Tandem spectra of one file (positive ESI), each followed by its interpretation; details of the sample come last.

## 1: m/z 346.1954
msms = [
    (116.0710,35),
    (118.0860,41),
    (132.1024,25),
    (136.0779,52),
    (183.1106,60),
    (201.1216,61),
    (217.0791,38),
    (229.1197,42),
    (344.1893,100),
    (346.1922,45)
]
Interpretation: C15H28N3O6+; most likely C15H27N3O6 as [M+H]+. No structure assigned. This scan alone may not settle the call. Elutes at 1.9 min.
Assigned peaks: 116.0710 C5H10NO2+ | 118.0860 C5H12NO2+ | 132.1024 C6H14NO2+ | 183.1106 C9H15N2O2+ | 201.1216 C9H17N2O3+ | 346.1922 C15H28N3O6+ precursor

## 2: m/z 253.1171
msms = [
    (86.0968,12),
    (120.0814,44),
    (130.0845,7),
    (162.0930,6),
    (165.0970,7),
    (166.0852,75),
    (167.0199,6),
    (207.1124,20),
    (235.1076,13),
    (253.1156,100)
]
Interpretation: [M+H]+ of C12H16N2O4; probably Ser-phe, NC(CO)C(=O)NC(Cc1ccccc1)C(=O)O or a near isomer. Likely class: Carboxylic acids and derivatives. Elutes at 1.8 min.
Assigned peaks: 86.0968 C5H12N+ | 120.0814 C8H10N+ | 130.0845 C6H12NO2+ | 166.0852 C9H12NO2+ (loss of C3H5NO2) | 207.1124 C11H15N2O2+ (loss of CH2O2) | 235.1076 C12H15N2O3+ (loss of H2O) | 253.1156 C12H17N2O4+ precursor
Structure candidates for C12H16N2O4 [M+H]+, most likely first: Ser-phe, NC(CO)C(=O)NC(Cc1ccccc1)C(=O)O, p=84% | none of these, p=16%

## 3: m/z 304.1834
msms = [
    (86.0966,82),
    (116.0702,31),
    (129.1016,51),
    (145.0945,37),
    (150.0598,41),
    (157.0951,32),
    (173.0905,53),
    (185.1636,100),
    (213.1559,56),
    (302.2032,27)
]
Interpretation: Fragments with one fitting formula: 86.0966 C5H12N+. Possible markers: 86.0966 (leucine or isoleucine immonium). Formula: undetermined. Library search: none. Elutes at 1.9 min.

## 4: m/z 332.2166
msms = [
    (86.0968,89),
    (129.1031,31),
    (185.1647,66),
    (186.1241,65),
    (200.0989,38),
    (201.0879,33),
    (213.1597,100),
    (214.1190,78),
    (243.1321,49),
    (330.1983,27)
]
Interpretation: C15H30N3O5+; most likely C15H29N3O5 as [M+H]+. No structure assigned. This scan alone may not settle the call. Elutes at 1.8 min.
Assigned peaks: 86.0968 C5H12N+ | 129.1031 C6H13N2O+ | 185.1647 C10H21N2O+ | 213.1597 C11H21N2O2+ | 243.1321 C11H19N2O4+ (loss of C4H11NO)

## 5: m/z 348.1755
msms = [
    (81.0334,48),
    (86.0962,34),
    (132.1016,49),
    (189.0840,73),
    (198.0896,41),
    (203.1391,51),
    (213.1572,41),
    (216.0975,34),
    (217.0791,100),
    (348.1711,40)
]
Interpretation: Best ion formula, uncertain: C14H26N3O7+. Elutes at 1.8 min.
Assigned peaks: 81.0334 C5H5O+ | 86.0962 C5H12N+ | 132.1016 C6H14NO2+ | 198.0896 C13H12NO+ | 203.1391 C9H19N2O3+ | 213.1572 C11H21N2O2+ | 216.0975 C8H14N3O4+ | 348.1711 C14H26N3O7+ precursor
Structure candidates for C14H25N3O7 [M+H]+, most likely first: Ser-Glu-Ile, CCC(C)C(NC(=O)C(CCC(=O)O)NC(=O)C(N)CO)C(=O)O, p=14% | Ser-Glu-Leu, CC(C)CC(NC(=O)C(CCC(=O)O)NC(=O)C(N)CO)C(=O)O, p=13% | Glu-Ser-Ile, CCC(C)C(NC(=O)C(CO)NC(=O)C(N)CCC(=O)O)C(=O)O, p=9% | Thr-Asp-Ile, CCC(C)C(NC(=O)C(CC(=O)O)NC(=O)C(N)C(C)O)C(=O)O, p=7% | Glu-Ser-Leu, CC(C)CC(NC(=O)C(CO)NC(=O)C(N)CCC(=O)O)C(=O)O, p=5% | none of these, p=52%

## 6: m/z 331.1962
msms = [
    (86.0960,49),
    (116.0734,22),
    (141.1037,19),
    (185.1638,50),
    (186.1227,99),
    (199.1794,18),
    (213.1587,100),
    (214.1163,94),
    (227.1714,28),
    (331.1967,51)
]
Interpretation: C14H27N4O5+; most likely C14H26N4O5 as [M+H]+. No structure assigned. This scan alone may not settle the call. Elutes at 1.9 min.
Assigned peaks: 86.0960 C5H12N+ | 185.1638 C10H21N2O+ | 186.1227 C8H16N3O2+ | 199.1794 C11H23N2O+ | 213.1587 C11H21N2O2+ | 214.1163 C9H16N3O3+ | 331.1967 C14H27N4O5+ precursor

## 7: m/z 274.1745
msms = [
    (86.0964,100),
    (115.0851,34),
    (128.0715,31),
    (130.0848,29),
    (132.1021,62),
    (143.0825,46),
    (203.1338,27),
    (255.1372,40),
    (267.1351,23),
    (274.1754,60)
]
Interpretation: Best ion formula, uncertain: C12H24N3O4+. This scan alone may not settle the call. Elutes at 1.9 min.

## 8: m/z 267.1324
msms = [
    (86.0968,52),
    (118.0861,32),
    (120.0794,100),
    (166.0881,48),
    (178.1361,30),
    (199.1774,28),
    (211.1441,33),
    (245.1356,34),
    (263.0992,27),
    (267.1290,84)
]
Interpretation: Fragments with one fitting formula: 118.0861 C5H12NO2+, 86.0968 C5H12N+. Possible markers: 86.0968 (leucine or isoleucine immonium). Formula: undetermined. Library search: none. Elutes at 1.9 min.

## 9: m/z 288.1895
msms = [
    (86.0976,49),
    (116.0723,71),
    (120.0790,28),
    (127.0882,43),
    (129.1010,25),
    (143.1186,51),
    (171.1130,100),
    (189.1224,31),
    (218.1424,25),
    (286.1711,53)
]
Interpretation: Best ion formula, uncertain: C13H26N3O4+. This scan alone may not settle the call. Elutes at 2.0 min.

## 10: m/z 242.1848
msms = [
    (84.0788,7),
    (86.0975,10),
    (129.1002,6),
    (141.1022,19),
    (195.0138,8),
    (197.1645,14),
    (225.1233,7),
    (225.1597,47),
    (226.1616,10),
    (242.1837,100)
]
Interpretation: C12H24N3O2+; most likely C12H23N3O2 as [M+H]+. No structure assigned. This scan alone may not settle the call. Elutes at 1.8 min.
Assigned peaks: 141.1022 C7H13N2O+ | 197.1645 C11H21N2O+ (loss of CH3NO) | 225.1597 C12H21N2O2+ (loss of NH3) | 242.1837 C12H24N3O2+ precursor
Structure candidates for C12H25N3O3 [M+H-H2O]+, most likely first: H-Lys-Leu-OH, CC(C)CC(NC(=O)C(N)CCCCN)C(=O)O, p=17% | none of these, p=83%

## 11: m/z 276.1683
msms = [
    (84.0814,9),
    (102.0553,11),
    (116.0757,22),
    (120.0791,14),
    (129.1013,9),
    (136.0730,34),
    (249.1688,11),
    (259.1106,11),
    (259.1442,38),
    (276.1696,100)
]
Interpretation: Ion formula C15H22N3O2+; adduct and structure open. This scan alone may not settle the call. Elutes at 1.8 min.

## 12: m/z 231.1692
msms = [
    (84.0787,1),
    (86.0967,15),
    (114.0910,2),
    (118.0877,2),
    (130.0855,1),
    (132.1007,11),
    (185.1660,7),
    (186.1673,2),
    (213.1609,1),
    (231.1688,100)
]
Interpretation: C11H23N2O3+; most likely C11H22N2O3 as [M+H]+. No structure assigned. Likely class: Carboxylic acids and derivatives. This scan alone may not settle the call. Elutes at 1.8 min.
Assigned peaks: 86.0967 C5H12N+ | 114.0910 C6H12NO+ | 130.0855 C6H12NO2+ | 132.1007 C6H14NO2+ (loss of C5H9NO) | 231.1688 C11H23N2O3+ precursor

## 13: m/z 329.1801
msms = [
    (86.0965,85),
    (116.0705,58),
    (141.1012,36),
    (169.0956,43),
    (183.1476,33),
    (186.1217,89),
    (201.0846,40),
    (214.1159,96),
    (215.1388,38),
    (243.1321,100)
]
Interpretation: Best ion formula, uncertain: C14H25N4O5+. Elutes at 1.8 min.
Assigned peaks: 86.0965 C5H12N+ | 116.0705 C5H10NO2+ | 141.1012 C7H13N2O+ | 169.0956 C8H13N2O2+ | 183.1476 C10H19N2O+ | 186.1217 C8H16N3O2+ | 201.0846 C8H13N2O4+ | 215.1388 C10H19N2O3+ | 243.1321 C11H19N2O4+ (loss of C3H6N2O)

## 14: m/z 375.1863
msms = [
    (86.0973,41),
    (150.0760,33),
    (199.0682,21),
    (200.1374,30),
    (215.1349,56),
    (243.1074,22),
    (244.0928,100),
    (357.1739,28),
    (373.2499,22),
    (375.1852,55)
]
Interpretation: C15H27N4O7+; most likely C15H26N4O7 as [M+H]+. No structure assigned. This scan alone may not settle the call. Elutes at 1.8 min.
Assigned peaks: 86.0973 C5H12N+ | 150.0760 C5H12NO4+ | 200.1374 C9H18N3O2+ | 243.1074 C9H15N4O4+ | 244.0928 C9H14N3O5+ | 357.1739 C15H25N4O6+ (loss of H2O) | 375.1852 C15H27N4O7+ precursor

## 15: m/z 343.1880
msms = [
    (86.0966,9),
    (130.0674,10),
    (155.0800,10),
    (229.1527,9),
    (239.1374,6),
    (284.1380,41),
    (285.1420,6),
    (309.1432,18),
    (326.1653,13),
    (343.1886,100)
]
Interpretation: Fragments with one fitting formula: 86.0966 C5H12N+. Possible markers: 86.0966 (leucine or isoleucine immonium). Formula: undetermined. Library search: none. Elutes at 2.0 min.

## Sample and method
Organism or sample type: Mus musculus
MS platform: maXis
Preparation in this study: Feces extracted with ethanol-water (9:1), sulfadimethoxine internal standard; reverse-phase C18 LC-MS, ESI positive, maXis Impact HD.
Run details: health: obese only; genotype: wild type; extract: ethanol-water (9:1); method: reverse phase C18, ESI positive, maXis Impact HD; treatment: high-fat diet; time: 6 months; material: feces; strain: C57Bl/6; antibiotics: none
Project: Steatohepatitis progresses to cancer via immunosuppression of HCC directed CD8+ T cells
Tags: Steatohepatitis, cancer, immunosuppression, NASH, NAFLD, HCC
